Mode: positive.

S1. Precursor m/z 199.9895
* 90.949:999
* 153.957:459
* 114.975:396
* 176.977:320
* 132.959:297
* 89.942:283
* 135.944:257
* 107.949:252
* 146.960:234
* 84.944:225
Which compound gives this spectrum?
Reads as inorganic or metal-containing ion. A better scan would help confirm this. Retention time: 593 s.

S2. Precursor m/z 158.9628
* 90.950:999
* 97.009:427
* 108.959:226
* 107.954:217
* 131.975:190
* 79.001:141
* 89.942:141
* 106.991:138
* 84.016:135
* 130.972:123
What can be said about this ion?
Reads as inorganic or metal-containing ion. Retention time: 608 s.

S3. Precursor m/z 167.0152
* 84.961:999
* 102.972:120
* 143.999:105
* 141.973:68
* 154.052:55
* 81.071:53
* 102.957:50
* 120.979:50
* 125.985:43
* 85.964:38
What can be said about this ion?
Reads as inorganic or metal-containing ion. Retention time: 614 s.

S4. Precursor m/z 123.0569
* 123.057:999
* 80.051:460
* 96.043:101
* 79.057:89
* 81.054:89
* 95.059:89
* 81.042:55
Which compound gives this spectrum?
Neutral losses: HNCO to 80.051. Fragments with one fitting formula: 80.051 C5H6N+. Retention time: 619 s.

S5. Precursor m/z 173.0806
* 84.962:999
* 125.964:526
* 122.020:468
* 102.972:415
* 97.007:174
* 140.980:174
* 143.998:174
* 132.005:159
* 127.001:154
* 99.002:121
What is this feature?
Best ion formula, uncertain: C8H13O4+. The call may need more than this one scan. Much of the strong signal is not assigned to this ion. Retention time: 624 s.

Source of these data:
Sample origin: Mus musculus
Mass spectrometer: maXis
Sample: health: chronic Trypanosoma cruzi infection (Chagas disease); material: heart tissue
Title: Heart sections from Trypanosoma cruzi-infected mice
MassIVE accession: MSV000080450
